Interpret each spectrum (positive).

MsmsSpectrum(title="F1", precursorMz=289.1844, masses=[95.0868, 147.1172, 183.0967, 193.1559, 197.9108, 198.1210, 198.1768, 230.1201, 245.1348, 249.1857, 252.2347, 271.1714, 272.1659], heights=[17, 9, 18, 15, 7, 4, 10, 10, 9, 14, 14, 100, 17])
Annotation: Tentative composition C15H29O3S+. A better scan would help confirm this. RT 269 s.

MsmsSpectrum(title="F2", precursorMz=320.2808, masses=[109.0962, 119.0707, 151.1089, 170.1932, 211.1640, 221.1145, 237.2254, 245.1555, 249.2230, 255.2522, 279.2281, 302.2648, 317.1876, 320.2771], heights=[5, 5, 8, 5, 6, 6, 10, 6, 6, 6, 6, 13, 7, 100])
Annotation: Tentative composition C17H38NO4+. A better scan would help confirm this. RT 275 s.

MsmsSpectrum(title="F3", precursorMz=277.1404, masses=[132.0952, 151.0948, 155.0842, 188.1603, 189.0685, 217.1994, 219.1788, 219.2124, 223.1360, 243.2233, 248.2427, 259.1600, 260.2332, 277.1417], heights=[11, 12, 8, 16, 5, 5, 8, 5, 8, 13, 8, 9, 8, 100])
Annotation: Tentative composition C14H22NaO4+. A better scan would help confirm this. RT 271 s.

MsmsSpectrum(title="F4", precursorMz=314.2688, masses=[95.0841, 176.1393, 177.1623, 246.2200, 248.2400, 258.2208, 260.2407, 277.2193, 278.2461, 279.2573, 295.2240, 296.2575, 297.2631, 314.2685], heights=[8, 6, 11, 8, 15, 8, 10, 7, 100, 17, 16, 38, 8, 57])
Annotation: Likely formula C18H35NO3 ([M+H]+, ion C18H36NO3+). RT 273 s.
Assigned peaks: 95.0841 C7H11+; 246.2200 C17H28N+ (loss of CH8O3); 278.2461 C18H32NO+ (loss of 2 H2O); 296.2575 C18H34NO2+ (loss of H2O); 314.2685 C18H36NO3+ precursor

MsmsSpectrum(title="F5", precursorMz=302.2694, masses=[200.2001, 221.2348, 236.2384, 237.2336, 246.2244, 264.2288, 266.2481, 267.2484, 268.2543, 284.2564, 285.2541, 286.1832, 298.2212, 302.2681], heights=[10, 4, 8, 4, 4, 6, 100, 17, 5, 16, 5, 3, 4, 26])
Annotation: Tentative composition C17H36NO3+. A better scan would help confirm this. RT 274 s.
Assigned peaks: 200.2001 C12H26NO+ (loss of C5H10O2); 236.2384 C16H30N+ (loss of CH6O3); 266.2481 C17H32NO+ (loss of 2 H2O); 284.2564 C17H34NO2+ (loss of H2O); 302.2681 C17H36NO3+ precursor

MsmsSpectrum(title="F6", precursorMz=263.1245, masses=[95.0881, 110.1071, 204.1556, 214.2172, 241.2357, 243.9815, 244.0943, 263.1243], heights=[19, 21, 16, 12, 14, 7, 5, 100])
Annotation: Tentative composition C13H20NaO4+. A better scan would help confirm this. RT 273 s.

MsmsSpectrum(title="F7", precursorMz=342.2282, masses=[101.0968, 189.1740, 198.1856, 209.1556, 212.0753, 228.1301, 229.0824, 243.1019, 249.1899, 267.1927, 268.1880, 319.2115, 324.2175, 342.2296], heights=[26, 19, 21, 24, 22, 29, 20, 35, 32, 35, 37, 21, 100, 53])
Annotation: Tentative composition C18H32NO5+. A better scan would help confirm this. RT 268 s.

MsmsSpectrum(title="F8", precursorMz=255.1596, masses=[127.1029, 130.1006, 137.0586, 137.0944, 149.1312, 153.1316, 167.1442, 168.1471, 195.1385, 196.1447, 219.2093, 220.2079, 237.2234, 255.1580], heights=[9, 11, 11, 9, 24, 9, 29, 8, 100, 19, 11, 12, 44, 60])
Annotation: Tentative composition C14H23O4+. RT 270 s.
Assigned peaks: 137.0586 C8H9O2+ (loss of C6H14O2); 149.1312 C11H17+ (loss of C3H6O4); 195.1385 C12H19O2+ (loss of C2H4O2); 255.1580 C14H23O4+ precursor

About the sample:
Organism or sample type: Homo sapiens
Instrument: maXis
Preparation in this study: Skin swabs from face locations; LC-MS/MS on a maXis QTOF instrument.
Treatment: Colgate facial cleanser
Time: day 14, 4 hours after use
Material: facial skin swab
Study: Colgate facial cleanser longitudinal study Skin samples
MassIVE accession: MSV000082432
